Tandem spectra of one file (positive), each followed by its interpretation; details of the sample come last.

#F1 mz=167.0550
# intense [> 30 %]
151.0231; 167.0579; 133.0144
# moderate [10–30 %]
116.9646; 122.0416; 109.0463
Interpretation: Ion formula probably C5H11O6+. (p = 0.60). Retention time: 1.8 min.
Possible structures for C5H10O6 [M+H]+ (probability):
- Xylonic acid, O=C(O)C(O)C(O)C(O)CO: 0.32
- not listed: 0.68

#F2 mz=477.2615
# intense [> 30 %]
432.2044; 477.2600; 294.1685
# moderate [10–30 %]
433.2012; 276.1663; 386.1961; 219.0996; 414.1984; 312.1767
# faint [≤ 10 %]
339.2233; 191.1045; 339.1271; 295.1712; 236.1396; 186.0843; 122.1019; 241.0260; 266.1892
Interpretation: Precursor loses C2H7N to 432.2044, C3H9NO2 to 386.1961. Formula: undetermined. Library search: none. Retention time: 3.6 min.

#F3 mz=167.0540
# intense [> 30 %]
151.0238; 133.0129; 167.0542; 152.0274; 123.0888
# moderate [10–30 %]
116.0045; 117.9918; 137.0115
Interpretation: Ion formula probably C5H11O6+. This spectrum alone may not be enough to confirm it. (p = 0.60). Retention time: 3.8 min.
Possible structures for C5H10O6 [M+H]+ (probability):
- Xylonic acid, O=C(O)C(O)C(O)C(O)CO: 0.19
- Xylan,Birch, OC1OC(O)C(O)C(O)C1O: 0.03
- not listed: 0.78

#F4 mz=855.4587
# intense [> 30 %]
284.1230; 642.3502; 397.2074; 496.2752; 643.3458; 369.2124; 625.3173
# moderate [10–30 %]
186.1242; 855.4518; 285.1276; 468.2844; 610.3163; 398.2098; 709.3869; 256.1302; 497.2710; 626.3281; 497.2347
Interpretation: Ion formula probably C37H63N10O13+. (p = 0.59). Retention time: 3.9 min.

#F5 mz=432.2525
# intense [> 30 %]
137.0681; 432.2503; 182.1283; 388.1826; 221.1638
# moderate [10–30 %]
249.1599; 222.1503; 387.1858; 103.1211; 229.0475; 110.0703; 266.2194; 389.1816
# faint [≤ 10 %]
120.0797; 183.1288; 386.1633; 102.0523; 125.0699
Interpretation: Small ions: 120.0797 C8H10N+, 110.0703 C5H8N3+. Formula: undetermined. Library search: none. Retention time: 3.9 min.

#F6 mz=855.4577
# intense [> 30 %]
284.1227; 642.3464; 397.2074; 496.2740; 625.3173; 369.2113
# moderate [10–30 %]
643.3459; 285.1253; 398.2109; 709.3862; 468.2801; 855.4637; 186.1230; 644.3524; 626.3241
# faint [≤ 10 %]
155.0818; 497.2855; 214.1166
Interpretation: Ion formula probably C37H63N10O13+. (p = 0.59). Retention time: 4.0 min.

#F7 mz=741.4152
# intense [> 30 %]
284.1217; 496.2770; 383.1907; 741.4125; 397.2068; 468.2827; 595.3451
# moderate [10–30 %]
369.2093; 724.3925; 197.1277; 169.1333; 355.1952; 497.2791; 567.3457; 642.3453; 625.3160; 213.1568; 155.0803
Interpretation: Small ions: 169.1333 C9H17N2O+. Formula candidates: C37H61N2O13+ (score 0.22, explains 96%). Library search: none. Retention time: 4.0 min.

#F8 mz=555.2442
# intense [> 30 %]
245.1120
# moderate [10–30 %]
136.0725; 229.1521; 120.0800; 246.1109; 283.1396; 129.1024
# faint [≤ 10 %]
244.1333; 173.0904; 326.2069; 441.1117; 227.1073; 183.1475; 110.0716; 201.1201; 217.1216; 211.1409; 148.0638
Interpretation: Ion formula probably C28H35N4O8+. (p = 0.60). Retention time: 4.0 min.
Possible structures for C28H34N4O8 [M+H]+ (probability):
- NC(Cc1ccccc1)C(=O)NC(Cc1ccc(O)cc1)C(=O)N1CCCC1C(=O)NC(CCC(=O)O)C(=O)O (in silico): 0.08
- NC(Cc1ccc(O)cc1)C(=O)NC(Cc1ccccc1)C(=O)N1CCCC1C(=O)NC(CCC(=O)O)C(=O)O (in silico): 0.04
- not listed: 0.88

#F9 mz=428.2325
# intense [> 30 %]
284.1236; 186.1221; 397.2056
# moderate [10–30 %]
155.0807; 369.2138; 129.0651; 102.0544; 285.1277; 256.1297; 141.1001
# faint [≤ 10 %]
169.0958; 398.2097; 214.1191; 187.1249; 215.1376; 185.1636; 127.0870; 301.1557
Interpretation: Small ions: 129.0651 C5H9N2O2+, 127.0870 C6H11N2O+, 102.0544 C4H8NO2+. Formula: undetermined. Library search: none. Retention time: 4.1 min.

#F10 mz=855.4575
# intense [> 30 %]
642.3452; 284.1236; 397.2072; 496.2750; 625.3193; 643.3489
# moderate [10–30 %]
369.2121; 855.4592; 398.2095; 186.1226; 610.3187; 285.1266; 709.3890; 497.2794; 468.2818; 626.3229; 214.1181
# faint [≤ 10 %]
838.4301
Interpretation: Ion formula probably C37H63N10O13+. (p = 0.59). Retention time: 4.1 min.

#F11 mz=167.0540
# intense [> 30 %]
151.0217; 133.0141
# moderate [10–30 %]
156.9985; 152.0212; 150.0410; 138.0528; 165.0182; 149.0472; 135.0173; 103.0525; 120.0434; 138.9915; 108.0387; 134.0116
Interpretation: Ion formula probably C5H11O6+. Another ion of the same compound would help confirm this. Much of the strong signal is not assigned to this ion. Retention time: 4.1 min.

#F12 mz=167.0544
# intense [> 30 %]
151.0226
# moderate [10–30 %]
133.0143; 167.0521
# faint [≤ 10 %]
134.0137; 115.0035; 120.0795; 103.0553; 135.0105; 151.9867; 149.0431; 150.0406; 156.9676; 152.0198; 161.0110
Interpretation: Ion formula probably C5H11O6+. This spectrum alone may not be enough to confirm it. (p = 0.74). Retention time: 4.3 min.

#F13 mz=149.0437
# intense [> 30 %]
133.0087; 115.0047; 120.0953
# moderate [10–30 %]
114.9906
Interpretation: Ion formula probably C5H9O5+. A better scan would help confirm this. Much of the strong signal is not assigned to this ion. Retention time: 4.3 min.

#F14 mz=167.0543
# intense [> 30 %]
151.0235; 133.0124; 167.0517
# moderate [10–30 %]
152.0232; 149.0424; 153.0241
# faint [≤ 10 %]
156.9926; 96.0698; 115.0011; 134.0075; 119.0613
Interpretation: Ion formula probably C5H11O6+. This spectrum alone may not be enough to confirm it. (p = 0.64). Retention time: 4.3 min.
Possible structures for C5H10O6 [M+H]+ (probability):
- Xylonic acid, O=C(O)C(O)C(O)C(O)CO: 0.19
- Xylan,Birch, OC1OC(O)C(O)C(O)C1O: 0.03
- not listed: 0.78

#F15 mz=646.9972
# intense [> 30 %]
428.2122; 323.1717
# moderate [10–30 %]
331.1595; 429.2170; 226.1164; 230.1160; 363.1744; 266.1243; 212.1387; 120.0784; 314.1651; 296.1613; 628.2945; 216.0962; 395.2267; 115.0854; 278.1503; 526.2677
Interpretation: Small ions: 115.0854 C5H11N2O+. Formula: undetermined. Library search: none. Retention time: 4.4 min.

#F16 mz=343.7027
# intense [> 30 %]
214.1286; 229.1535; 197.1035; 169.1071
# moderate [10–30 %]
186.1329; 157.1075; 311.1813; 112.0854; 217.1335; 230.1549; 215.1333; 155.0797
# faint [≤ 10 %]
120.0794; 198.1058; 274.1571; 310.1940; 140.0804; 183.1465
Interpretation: Formula: undetermined. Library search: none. Retention time: 4.4 min.

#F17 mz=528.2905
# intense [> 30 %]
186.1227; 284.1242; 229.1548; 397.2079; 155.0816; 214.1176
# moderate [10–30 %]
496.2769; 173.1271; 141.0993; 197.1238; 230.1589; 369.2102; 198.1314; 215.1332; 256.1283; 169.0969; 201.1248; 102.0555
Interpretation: Small ions: 102.0555 C4H8NO2+. Formula: undetermined. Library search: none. Retention time: 4.5 min.

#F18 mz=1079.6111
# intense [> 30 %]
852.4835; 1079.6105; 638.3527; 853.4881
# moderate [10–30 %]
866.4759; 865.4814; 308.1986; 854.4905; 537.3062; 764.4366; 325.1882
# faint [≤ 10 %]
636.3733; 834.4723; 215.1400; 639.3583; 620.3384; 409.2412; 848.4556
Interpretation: [M+H]+ of C49H82N12O15; a weak lead is CCC(C)C(NC(=O)C(N)CC(N)=O)C(=O)N1CCCC1C(=O)N1CCCC1C(=O)NC(CC(C)C)C(=O)NC(C(=O)NC(CCC(N)=O)C(=O)NC(C(=O)N1CCCC1C(=O)NC(C(=O)O)C(C)C)C(C)O)C(C)O or something close to it. (p = 0.51). Retention time: 4.5 min.
Possible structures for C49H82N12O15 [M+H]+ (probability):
- CCC(C)C(NC(=O)C(N)CC(N)=O)C(=O)N1CCCC1C(=O)N1CCCC1C(=O)NC(CC(C)C)C(=O)NC(C(=O)NC(CCC(N)=O)C(=O)NC(C(=O)N1CCCC1C(=O)NC(C(=O)O)C(C)C)C(C)O)C(C)O: 0.34
- CC(C)CC(NC(=O)C1CCCN1C(=O)C1CCCN1C(=O)C(CC(C)C)NC(=O)C(N)CC(N)=O)C(=O)NC(C(=O)NC(CCC(N)=O)C(=O)NC(C(=O)N1CCCC1C(=O)NC(C(=O)O)C(C)C)C(C)O)C(C)O (in silico): 0.03
- not listed: 0.63

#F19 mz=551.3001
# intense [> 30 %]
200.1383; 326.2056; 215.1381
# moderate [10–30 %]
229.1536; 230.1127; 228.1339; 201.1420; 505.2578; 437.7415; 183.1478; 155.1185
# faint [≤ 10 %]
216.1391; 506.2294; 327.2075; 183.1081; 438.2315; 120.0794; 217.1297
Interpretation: Precursor loses C2H6O to 505.2578. Formula: undetermined. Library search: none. Retention time: 4.5 min.

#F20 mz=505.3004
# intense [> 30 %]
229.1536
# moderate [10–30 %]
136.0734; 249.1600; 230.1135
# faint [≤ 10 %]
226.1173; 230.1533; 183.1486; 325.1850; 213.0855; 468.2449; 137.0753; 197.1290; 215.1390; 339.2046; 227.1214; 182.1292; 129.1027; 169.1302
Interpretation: Likely formula C26H40N4O6 ([M+H]+, ion C26H41N4O6+). (p = 0.87). Retention time: 4.6 min.

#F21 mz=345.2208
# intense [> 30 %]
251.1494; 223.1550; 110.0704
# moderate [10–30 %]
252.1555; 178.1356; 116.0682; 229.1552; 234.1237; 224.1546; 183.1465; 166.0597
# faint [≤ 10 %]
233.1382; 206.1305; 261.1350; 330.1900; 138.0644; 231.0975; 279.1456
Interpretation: Reads as magnesium adduct ion (MgC13H34N2O5Na+). (p = 0.51). Retention time: 4.6 min.

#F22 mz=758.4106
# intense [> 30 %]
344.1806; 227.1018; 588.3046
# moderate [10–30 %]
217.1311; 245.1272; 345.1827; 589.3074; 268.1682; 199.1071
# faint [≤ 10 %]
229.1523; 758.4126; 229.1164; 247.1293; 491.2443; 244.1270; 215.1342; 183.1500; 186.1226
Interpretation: Likely formula C37H55N7O10 ([M+H]+, ion C37H56N7O10+). (p = 0.84). Retention time: 4.6 min.
Possible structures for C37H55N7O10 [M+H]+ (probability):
- CC(NC(=O)C(N)C(C)C)C(=O)N1CCCC1C(=O)NC(Cc1ccccc1)C(=O)N1CCCC1C(=O)NC(CCC(=O)O)C(=O)NC(C(=O)O)C(C)C (in silico): 0.22
- not listed: 0.78

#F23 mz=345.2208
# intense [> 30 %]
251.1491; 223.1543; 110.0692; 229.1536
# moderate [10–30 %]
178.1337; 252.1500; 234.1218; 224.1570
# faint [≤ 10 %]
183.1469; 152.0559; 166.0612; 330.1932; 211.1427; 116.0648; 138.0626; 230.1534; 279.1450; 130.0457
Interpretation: Reads as magnesium adduct ion (MgC13H34N2O5Na+). (p = 0.51). Retention time: 4.6 min.

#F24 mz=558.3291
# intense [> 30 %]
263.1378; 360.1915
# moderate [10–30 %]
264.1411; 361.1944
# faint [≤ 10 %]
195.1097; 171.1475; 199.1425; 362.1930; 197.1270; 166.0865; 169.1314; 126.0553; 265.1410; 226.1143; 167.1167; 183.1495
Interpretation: [M+H]+ of C29H43N5O6; probably CC(C)C(N)C(=O)NC(C(=O)N1CCCC1C(=O)N1CCCC1C(=O)NC(Cc1ccccc1)C(=O)O)C(C)C or a near isomer. Class: Polypeptides. (p = 0.77). Retention time: 4.7 min.
Possible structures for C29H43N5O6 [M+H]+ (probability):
- CC(C)C(N)C(=O)NC(C(=O)N1CCCC1C(=O)N1CCCC1C(=O)NC(Cc1ccccc1)C(=O)O)C(C)C: 0.77
- not listed: 0.23

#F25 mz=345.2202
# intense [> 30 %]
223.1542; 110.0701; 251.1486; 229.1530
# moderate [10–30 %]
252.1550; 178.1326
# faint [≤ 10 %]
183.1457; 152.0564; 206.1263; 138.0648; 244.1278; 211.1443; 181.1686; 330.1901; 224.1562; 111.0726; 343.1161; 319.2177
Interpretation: Reads as magnesium adduct ion (MgC13H34N2O5Na+). (p = 0.51). Retention time: 4.7 min.

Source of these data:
Instrument: maXis
Run details: method: C18 reversed phase, ESI positive, maXis Q-TOF; run type: blank
Data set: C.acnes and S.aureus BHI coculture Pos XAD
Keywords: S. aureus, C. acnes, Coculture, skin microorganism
